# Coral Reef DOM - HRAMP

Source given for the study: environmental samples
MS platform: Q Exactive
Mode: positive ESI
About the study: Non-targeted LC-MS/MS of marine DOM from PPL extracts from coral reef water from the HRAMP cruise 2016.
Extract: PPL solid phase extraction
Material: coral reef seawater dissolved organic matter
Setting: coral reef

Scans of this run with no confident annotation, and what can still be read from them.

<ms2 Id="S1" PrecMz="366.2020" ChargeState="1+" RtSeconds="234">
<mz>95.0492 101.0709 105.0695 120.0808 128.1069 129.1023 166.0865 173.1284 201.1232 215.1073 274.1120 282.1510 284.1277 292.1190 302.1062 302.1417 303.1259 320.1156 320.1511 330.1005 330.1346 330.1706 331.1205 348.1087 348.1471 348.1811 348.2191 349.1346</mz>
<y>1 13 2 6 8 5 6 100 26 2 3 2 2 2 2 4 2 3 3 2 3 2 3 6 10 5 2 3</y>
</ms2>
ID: Fragments with one fitting formula: 173.1284 C8H17N2O2+, 166.0865 C9H12NO2+, 128.1069 C7H14NO+, 120.0808 C8H10N+, 101.0709 C4H9N2O+. No confident formula. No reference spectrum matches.

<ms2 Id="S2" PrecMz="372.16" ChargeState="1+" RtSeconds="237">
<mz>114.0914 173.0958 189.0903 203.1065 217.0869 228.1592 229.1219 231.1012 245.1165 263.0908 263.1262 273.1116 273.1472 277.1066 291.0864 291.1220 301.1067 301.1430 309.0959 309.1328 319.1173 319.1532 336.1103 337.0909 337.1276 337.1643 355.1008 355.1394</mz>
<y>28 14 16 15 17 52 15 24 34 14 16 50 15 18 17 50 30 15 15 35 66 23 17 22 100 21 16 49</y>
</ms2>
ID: Reads as calcium adduct ion (CaC12H32N2O6S+).

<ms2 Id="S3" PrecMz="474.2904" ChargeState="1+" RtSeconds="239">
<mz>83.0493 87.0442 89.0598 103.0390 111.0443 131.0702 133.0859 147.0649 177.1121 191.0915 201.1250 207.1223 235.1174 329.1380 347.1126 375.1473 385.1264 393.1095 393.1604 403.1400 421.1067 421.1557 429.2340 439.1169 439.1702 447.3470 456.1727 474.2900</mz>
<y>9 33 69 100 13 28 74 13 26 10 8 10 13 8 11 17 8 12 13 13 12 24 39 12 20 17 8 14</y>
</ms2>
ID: Fragments with one fitting formula: 133.0859 C6H13O3+, 131.0702 C6H11O3+, 111.0443 C6H7O2+, 103.0390 C4H7O3+, 89.0598 C4H9O2+, 87.0442 C4H7O2+, 83.0493 C5H7O+. Possible markers: 133.0859 (polyethylene glycol unit), 89.0598 (polyethylene glycol unit). No confident formula. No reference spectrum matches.

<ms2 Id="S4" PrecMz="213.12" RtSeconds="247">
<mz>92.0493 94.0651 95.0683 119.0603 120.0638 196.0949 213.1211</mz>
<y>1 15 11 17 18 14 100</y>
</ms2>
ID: No confident formula. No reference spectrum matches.

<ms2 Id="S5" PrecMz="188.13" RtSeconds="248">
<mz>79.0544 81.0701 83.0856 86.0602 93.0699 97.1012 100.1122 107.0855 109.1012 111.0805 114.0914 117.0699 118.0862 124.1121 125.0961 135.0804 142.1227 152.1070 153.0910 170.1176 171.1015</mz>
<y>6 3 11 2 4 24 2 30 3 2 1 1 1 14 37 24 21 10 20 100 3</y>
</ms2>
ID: Fragments with one fitting formula: 170.1176 C9H16NO2+, 142.1227 C8H16NO+, 125.0961 C8H13O+, 124.1121 C8H14N+, 97.1012 C7H13+, 83.0856 C6H11+. No confident formula. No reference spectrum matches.

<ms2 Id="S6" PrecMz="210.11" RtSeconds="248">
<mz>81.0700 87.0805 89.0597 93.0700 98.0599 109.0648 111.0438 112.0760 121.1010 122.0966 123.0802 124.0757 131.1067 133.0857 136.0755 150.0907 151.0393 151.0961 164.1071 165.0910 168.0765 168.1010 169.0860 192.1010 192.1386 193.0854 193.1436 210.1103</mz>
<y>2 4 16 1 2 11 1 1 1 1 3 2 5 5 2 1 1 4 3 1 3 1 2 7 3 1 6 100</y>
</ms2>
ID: Fragments with one fitting formula: 168.0765 C7H10N3O2+, 136.0755 C8H10NO+, 133.0857 C6H13O3+, 131.1067 C7H15O2+, 98.0599 C5H8NO+, 89.0597 C4H9O2+, 87.0805 C5H11O+, 81.0700 C6H9+. Possible markers: 133.0857 (polyethylene glycol unit), 89.0597 (polyethylene glycol unit). No confident formula. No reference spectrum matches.

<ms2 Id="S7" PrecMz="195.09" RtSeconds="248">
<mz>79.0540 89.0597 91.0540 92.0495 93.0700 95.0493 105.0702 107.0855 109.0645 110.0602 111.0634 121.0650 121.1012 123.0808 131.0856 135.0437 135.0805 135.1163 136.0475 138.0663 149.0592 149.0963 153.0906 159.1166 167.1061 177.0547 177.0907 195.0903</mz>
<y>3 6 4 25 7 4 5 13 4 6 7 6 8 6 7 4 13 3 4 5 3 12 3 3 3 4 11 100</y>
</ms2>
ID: Fragments with one fitting formula: 149.0963 C10H13O+, 135.0805 C9H11O+, 131.0856 C10H11+, 123.0808 C8H11O+, 121.1012 C9H13+, 121.0650 C8H9O+, 105.0702 C8H9+, 93.0700 C7H9+, 92.0495 C6H6N+, 91.0540 C7H7+, 89.0597 C4H9O2+, 79.0540 C6H7+. Possible markers: 89.0597 (polyethylene glycol unit). No confident formula. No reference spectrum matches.

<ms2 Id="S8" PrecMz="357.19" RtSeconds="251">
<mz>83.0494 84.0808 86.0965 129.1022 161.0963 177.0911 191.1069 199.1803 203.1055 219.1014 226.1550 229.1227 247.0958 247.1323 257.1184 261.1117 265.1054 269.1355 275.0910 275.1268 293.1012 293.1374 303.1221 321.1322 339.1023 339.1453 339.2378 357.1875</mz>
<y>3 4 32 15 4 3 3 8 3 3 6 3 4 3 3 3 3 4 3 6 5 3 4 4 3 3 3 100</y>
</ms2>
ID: Fragments with one fitting formula: 129.1022 C6H13N2O+, 86.0965 C5H12N+, 84.0808 C5H10N+, 83.0494 C5H7O+. Possible markers: 86.0965 (leucine or isoleucine immonium). No confident formula. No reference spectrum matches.
